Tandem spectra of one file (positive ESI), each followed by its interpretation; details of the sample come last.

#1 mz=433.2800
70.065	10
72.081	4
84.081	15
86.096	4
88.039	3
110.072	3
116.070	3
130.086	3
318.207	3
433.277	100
Small ions: 116.070 C5H10NO2+, 88.039 C3H6NO2+, 86.096 C5H12N+, 84.081 C5H10N+, 72.081 C4H10N+, 70.065 C4H8N+. Ranked ion formulas (unconfirmed): C23H37N4O4+ (83% of fragment height). Retention 166 s.

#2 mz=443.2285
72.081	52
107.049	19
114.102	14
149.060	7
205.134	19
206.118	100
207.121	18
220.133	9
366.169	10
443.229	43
Small ions: 114.102 C5H12N3+, 107.049 C7H7O+, 72.081 C4H10N+. Ranked ion formulas (unconfirmed): C23H31N4O5+ (100% of fragment height). Retention 166 s.

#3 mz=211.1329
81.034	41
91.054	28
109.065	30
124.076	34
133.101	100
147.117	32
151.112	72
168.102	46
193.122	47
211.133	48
Neutral losses: H2O to 193.122, C2H4O2 to 151.112, CH2O2 + H2O to 147.117. Small ions: 151.112 C10H15O+, 147.117 C11H15+, 133.101 C10H13+, 109.065 C7H9O+, 91.054 C7H7+, 81.034 C5H5O+. Retention 167 s.

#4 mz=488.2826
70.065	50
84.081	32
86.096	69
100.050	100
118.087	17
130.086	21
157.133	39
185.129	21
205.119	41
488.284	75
Small ions: 157.133 C8H17N2O+, 130.086 C6H12NO2+, 118.087 C5H12NO2+, 100.050 C3H6N3O+, 86.096 C5H12N+, 84.081 C5H10N+, 70.065 C4H8N+. Retention 167 s.

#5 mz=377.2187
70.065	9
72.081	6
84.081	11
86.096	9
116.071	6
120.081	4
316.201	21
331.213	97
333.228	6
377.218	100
Neutral losses: CH2O2 to 331.213. Ranked ion formulas (unconfirmed): C19H29N4O4+ (97% of fragment height). The first would be C19H28N4O4 as [M+H]+. If C19H29N4O4+: fragments: 333.228 C18H29N4O2+, 331.213 C18H27N4O2+, 316.201 C18H26N3O2+, 120.081 C8H10N+, 116.071 C5H10NO2+, 86.096 C5H12N+, 84.081 C5H10N+, 72.081 C4H10N+, 70.065 C4H8N+. Retention 167 s.

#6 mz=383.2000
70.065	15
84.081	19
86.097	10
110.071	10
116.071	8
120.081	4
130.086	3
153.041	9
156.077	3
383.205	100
Small ions: 156.077 C6H10N3O2+, 130.086 C6H12NO2+, 120.081 C8H10N+, 116.071 C5H10NO2+, 110.071 C5H8N3+, 86.097 C5H12N+, 84.081 C5H10N+, 70.065 C4H8N+. Retention 168 s.

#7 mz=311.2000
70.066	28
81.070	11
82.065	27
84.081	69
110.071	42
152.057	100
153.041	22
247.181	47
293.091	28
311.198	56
Small ions: 110.071 C5H8N3+, 84.081 C5H10N+, 82.065 C5H8N+, 81.070 C6H9+, 70.066 C4H8N+. Retention 168 s.

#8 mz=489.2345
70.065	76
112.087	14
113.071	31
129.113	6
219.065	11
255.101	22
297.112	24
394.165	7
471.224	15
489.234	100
Neutral losses: H2O to 471.224. Small ions: 129.113 C5H13N4+, 113.071 C5H9N2O+, 112.087 C5H10N3+, 70.065 C4H8N+. Ranked ion formulas (unconfirmed): C24H33N4O7+ (97% of fragment height). Retention 168 s.

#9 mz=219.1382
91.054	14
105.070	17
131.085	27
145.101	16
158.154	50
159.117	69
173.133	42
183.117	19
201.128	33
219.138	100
Neutral losses: H2O to 201.128, 2 H2O to 183.117, CH2O2 to 173.133, C2H4O2 to 159.117. Small ions: 173.133 C13H17+, 159.117 C12H15+, 158.154 C9H20NO+, 145.101 C11H13+, 131.085 C10H11+, 105.070 C8H9+, 91.054 C7H7+. Retention 169 s.

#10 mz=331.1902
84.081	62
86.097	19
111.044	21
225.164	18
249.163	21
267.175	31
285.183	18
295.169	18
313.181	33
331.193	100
Neutral losses: H2O to 313.181, 2 H2O to 295.169, CH2O2 + H2O to 267.175. Small ions: 111.044 C6H7O2+, 86.097 C5H12N+, 84.081 C5H10N+. Retention 169 s.

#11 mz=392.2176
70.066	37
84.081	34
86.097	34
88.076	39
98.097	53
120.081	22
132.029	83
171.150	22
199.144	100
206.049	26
Small ions: 171.150 C9H19N2O+, 120.081 C8H10N+, 98.097 C6H12N+, 88.076 C4H10NO+, 86.097 C5H12N+, 84.081 C5H10N+, 70.066 C4H8N+. Ranked ion formulas (unconfirmed): C20H30N3O5+ (88% of fragment height). Retention 169 s.

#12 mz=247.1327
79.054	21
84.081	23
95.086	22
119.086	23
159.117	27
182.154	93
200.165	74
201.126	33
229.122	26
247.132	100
Neutral losses: H2O to 229.122, CH2O2 to 201.126. Small ions: 159.117 C12H15+, 119.086 C9H11+, 95.086 C7H11+, 84.081 C5H10N+, 79.054 C6H7+. Retention 170 s.

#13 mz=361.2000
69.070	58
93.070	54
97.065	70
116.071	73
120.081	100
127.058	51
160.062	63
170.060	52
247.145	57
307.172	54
Small ions: 160.062 C7H6N5+, 120.081 C8H10N+, 116.071 C5H10NO2+, 97.065 C6H9O+, 93.070 C7H9+, 69.070 C5H9+. Retention 170 s.

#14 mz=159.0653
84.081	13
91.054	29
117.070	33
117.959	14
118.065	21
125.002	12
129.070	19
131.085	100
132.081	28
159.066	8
Small ions: 91.054 C7H7+. Retention 171 s.

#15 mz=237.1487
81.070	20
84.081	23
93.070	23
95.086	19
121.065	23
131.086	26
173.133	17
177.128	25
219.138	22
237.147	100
Neutral losses: H2O to 219.138, C2H4O2 to 177.128, CH2O2 + H2O to 173.133. Small ions: 173.133 C13H17+, 131.086 C10H11+, 121.065 C8H9O+, 95.086 C7H11+, 93.070 C7H9+, 84.081 C5H10N+, 81.070 C6H9+. Retention 171 s.

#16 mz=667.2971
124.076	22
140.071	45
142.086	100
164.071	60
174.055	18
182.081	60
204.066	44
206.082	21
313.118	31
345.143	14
Small ions: 142.086 C7H12NO2+, 140.071 C7H10NO2+, 124.076 C7H10NO+. Retention 171 s.

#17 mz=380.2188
70.065	13	C4H8N+
84.081	33	C5H10N+
86.097	27	C5H12N+
101.071	18	C4H9N2O+
130.086	19	C6H12NO2+
136.062	13
187.144	100	C9H19N2O2+
215.139	13	C10H19N2O3+
234.149	15	C14H20NO2+
252.160	14	C14H22NO3+
Tentatively Thr-Ile-Phe, CCC(C)C(NC(=O)C(N)C(C)O)C(=O)NC(Cc1ccccc1)C(=O)O or a related isomer (C19H29N3O5, [M+H]+). Likely class: Polypeptides. Confidence 0.52. Retention 172 s.
Candidates for C19H29N3O5 [M+H]+, with the chance of each: 0.44 Thr-Ile-Phe, CCC(C)C(NC(=O)C(N)C(C)O)C(=O)NC(Cc1ccccc1)C(=O)O | 0.07 Thr-Leu-Phe, CC(C)CC(NC(=O)C(N)C(C)O)C(=O)NC(Cc1ccccc1)C(=O)O | 0.49 other

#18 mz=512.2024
70.066	28	C4H8N+
86.097	20	C5H12N+
140.070	35	C7H10NO2+
148.076	32	C9H10NO+
287.139	45	C16H19N2O3+
299.139	39	C17H19N2O3+
327.133	100	C18H19N2O4+
339.097	54	C18H15N2O5+
353.113	43	C19H17N2O5+
371.125	56	C19H19N2O6+
Ion formula probably C26H30N3O8+. Confidence 0.75. Retention 173 s.

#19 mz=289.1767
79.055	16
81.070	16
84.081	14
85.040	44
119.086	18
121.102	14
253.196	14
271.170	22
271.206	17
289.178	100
Small ions: 121.102 C9H13+, 119.086 C9H11+, 85.040 C3H5N2O+, 84.081 C5H10N+, 81.070 C6H9+, 79.055 C6H7+. Retention 173 s.

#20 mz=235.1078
147.092	17	C9H11N2+
161.107	5	C10H13N2+
173.071	4	C10H9N2O+
189.102	15	C11H13N2O+
191.081	68	C10H11N2O2+
192.085	3
217.097	87	C12H13N2O2+
218.101	5
235.108	100	C12H15N2O3+ (precursor)
[M+H]+ of C12H14N2O3; best candidate, uncertain: 4-(2-hydroxyethyl)-6,7-dimethyl-1H-quinoxaline-2,3-dione, Cc1cc2[nH]c(=O)c(=O)n(CCO)c2cc1C. Confidence 0.56. Retention 174 s.
Candidates for C12H14N2O3 [M+H]+, with the chance of each: 0.56 4-(2-hydroxyethyl)-6,7-dimethyl-1H-quinoxaline-2,3-dione, Cc1cc2[nH]c(=O)c(=O)n(CCO)c2cc1C | 0.44 other

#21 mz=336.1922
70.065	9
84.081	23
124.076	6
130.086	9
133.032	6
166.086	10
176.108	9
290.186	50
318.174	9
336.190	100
Ranked ion formulas (unconfirmed): C17H26N3O4+ (71% of fragment height). The first would be C17H25N3O4 as [M+H]+. If C17H26N3O4+: main product ions: 290.186 C16H24N3O2+, 176.108 C11H14NO+, 166.086 C9H12NO2+, 130.086 C6H12NO2+, 124.076 C7H10NO+, 84.081 C5H10N+, 70.065 C4H8N+. Retention 174 s.

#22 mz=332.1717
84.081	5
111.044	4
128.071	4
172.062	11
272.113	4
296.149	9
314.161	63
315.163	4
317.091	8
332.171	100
Neutral losses: H2O to 314.161. Ranked ion formulas (unconfirmed): C16H22N5O3+ (77% of fragment height). The first would be C16H21N5O3 as [M+H]+. If C16H22N5O3+: assigned ions: 314.161 C16H20N5O2+, 172.062 C8H6N5+, 128.071 C6H10NO2+, 111.044 C6H7O2+, 84.081 C5H10N+. Retention 175 s.

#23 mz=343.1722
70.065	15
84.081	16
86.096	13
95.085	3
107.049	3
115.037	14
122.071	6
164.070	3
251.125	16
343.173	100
Small ions: 122.071 C6H8N3+, 107.049 C7H7O+, 95.085 C7H11+, 86.096 C5H12N+, 84.081 C5H10N+, 70.065 C4H8N+. Ranked ion formulas (unconfirmed): C13H23N6O5+ (93% of fragment height). Retention 175 s.

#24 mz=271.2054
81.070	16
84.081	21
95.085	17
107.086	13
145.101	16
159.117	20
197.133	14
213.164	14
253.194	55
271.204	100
Neutral losses: H2O to 253.194. Small ions: 159.117 C12H15+, 145.101 C11H13+, 107.086 C8H11+, 95.085 C7H11+, 81.070 C6H9+. Retention 175 s.

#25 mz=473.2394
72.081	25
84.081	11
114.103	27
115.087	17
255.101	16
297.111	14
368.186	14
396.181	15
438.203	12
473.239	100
Neutral losses: H2O + NH3 to 438.203. Small ions: 115.087 C5H11N2O+, 114.103 C5H12N3+, 84.081 C5H10N+, 72.081 C4H10N+. Ranked ion formulas (unconfirmed): C24H33N4O6+ (100% of fragment height). Retention 175 s.

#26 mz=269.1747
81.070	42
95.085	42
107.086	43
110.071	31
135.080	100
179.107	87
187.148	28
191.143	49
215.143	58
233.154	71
Neutral losses: 2 H2O to 233.154, 3 H2O to 215.143. Small ions: 135.080 C9H11O+, 110.071 C5H8N3+, 107.086 C8H11+, 95.085 C7H11+, 81.070 C6H9+. Retention 176 s.

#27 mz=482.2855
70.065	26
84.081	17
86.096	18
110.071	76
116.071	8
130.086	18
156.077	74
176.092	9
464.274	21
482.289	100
Neutral losses: H2O to 464.274. Ranked ion formulas (unconfirmed): C24H40N3O7+ (85% of fragment height). The first would be C24H39N3O7 as [M+H]+. If C24H40N3O7+: main product ions: 464.274 C24H38N3O6+, 176.092 C7H14NO4+, 156.077 C6H10N3O2+, 130.086 C6H12NO2+, 116.071 C5H10NO2+, 110.071 C5H8N3+, 86.096 C5H12N+, 84.081 C5H10N+, 70.065 C4H8N+. Retention 176 s.

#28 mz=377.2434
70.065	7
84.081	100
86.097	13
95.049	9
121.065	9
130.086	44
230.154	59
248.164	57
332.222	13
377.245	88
Neutral losses: CH3NO to 332.222. Ranked ion formulas (unconfirmed): C21H33N2O4+ (95% of fragment height). The first would be C21H32N2O4 as [M+H]+. If C21H33N2O4+: fragment formulas: 332.222 C20H30NO3+, 248.164 C15H22NO2+, 230.154 C15H20NO+, 130.086 C6H12NO2+, 121.065 C8H9O+, 95.049 C6H7O+, 86.097 C5H12N+, 84.081 C5H10N+, 70.065 C4H8N+. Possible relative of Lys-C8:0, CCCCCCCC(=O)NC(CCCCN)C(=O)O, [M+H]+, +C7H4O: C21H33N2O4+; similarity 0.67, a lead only. Retention 177 s.

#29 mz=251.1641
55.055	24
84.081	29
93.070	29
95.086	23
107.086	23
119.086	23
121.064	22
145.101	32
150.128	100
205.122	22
Neutral losses: C2H6O to 205.122. Small ions: 145.101 C11H13+, 119.086 C9H11+, 107.086 C8H11+, 95.086 C7H11+, 93.070 C7H9+, 84.081 C5H10N+, 55.055 C4H7+. Retention 177 s.

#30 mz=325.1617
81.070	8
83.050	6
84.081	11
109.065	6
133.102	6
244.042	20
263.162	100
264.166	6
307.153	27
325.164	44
Small ions: 133.102 C10H13+, 109.065 C7H9O+, 84.081 C5H10N+, 83.050 C5H7O+, 81.070 C6H9+. Retention 178 s.

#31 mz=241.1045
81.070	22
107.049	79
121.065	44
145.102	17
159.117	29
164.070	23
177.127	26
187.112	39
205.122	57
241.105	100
Small ions: 81.070 C6H9+. Retention 178 s.

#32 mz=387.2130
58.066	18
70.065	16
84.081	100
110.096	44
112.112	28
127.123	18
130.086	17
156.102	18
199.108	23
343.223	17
Neutral losses: CO2 to 343.223. Small ions: 156.102 C8H14NO2+, 130.086 C6H12NO2+, 127.123 C7H15N2+, 112.112 C7H14N+, 110.096 C7H12N+, 84.081 C5H10N+, 70.065 C4H8N+, 58.066 C3H8N+. Ranked ion formulas (unconfirmed): C18H31N2O7+ (93% of fragment height). Retention 178 s.

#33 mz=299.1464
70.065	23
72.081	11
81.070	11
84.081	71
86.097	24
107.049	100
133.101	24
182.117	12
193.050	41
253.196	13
Small ions: 133.101 C10H13+, 107.049 C7H7O+, 86.097 C5H12N+, 84.081 C5H10N+, 81.070 C6H9+, 72.081 C4H10N+, 70.065 C4H8N+. Retention 179 s.

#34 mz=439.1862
72.081	38	C4H10N+
84.081	7	C5H10N+
147.044	8	C9H7O2+
201.054	100	C12H9O3+
256.060	70	C14H10NO4+
291.063	8
298.107	24	C17H16NO4+
323.091	46	C19H15O5+
422.160	42	C24H24NO6+
439.186	67	C24H27N2O6+ (precursor)
C24H27N2O6+; most likely C24H26N2O6 as [M+H]+. No structure assigned. Confidence 0.87. Retention 179 s.

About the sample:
Species: Mus musculus
MS platform: Q Exactive
Extract: methanol-water (1:1)
Method: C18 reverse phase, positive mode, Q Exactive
Sleep: ad libitum
Strain: C57BL/6N
Time: pre sleep deprivation
Material: stool
Treatment: BBS (control)
Latitude and longitude as deposited: 42.06 N, 87.67 W
Data set: ONR Primary - Stool
Tags: sleep, GNPS, ONR, Stool, Metabolomics
